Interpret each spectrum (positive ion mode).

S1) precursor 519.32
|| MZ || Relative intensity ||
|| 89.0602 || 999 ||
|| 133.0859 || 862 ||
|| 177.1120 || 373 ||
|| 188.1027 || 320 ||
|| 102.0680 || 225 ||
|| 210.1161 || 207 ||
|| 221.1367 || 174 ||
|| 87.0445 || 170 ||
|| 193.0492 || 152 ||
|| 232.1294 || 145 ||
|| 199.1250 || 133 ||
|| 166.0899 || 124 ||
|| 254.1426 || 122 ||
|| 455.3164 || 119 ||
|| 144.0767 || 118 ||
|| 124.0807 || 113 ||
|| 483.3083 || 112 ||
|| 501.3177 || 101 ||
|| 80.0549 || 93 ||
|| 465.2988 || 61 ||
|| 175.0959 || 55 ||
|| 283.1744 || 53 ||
Small ions: 144.0767 C5H10N3O2+, 133.0859 C6H13O3+, 89.0602 C4H9O2+, 87.0445 C4H7O2+. Commonly read as 133.0859 (polyethylene glycol unit), 89.0602 (polyethylene glycol unit), though other structures fit. No formula scored well. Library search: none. Retention 265 s.

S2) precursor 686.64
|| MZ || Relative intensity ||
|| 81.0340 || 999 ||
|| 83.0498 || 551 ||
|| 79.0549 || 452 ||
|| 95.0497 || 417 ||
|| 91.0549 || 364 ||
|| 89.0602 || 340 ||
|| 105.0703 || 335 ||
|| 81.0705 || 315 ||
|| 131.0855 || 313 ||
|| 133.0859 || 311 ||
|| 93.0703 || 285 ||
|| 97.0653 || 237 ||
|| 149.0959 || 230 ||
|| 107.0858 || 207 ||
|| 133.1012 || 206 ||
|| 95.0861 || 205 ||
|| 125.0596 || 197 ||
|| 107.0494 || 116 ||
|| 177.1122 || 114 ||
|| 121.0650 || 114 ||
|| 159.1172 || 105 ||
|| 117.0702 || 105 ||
Small ions: 159.1172 C12H15+, 133.1012 C10H13+, 133.0859 C6H13O3+, 131.0855 C10H11+, 125.0596 C7H9O2+, 121.0650 C8H9O+, 117.0702 C9H9+, 107.0858 C8H11+, 107.0494 C7H7O+, 105.0703 C8H9+, 97.0653 C6H9O+, 95.0861 C7H11+, 95.0497 C6H7O+, 93.0703 C7H9+, 91.0549 C7H7+, 89.0602 C4H9O2+, 83.0498 C5H7O+, 81.0705 C6H9+, 81.0340 C5H5O+, 79.0549 C6H7+. Commonly read as 133.0859 (polyethylene glycol unit), 91.0549 (benzyl or tropylium), 89.0602 (polyethylene glycol unit), though other structures fit. No formula scored well. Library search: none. Retention 266 s.

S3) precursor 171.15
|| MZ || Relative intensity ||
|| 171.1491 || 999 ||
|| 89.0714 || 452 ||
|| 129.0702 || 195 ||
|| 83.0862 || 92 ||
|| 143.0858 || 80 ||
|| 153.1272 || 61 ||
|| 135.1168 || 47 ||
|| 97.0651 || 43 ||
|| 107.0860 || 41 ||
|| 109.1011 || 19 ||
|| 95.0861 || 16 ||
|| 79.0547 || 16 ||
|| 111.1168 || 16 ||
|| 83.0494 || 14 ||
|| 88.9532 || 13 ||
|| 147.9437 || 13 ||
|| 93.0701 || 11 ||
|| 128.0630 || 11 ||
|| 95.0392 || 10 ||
Small ions: 97.0651 C6H9O+, 89.0714 C3H9N2O+, 83.0862 C6H11+. No formula scored well. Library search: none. Retention 269 s.

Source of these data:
Organism: Homo sapiens
Mass spectrometer: Q Exactive
Study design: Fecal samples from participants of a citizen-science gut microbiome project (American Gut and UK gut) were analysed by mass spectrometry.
Method: Q Exactive
Material: feces
Project: AMG SeedGrant
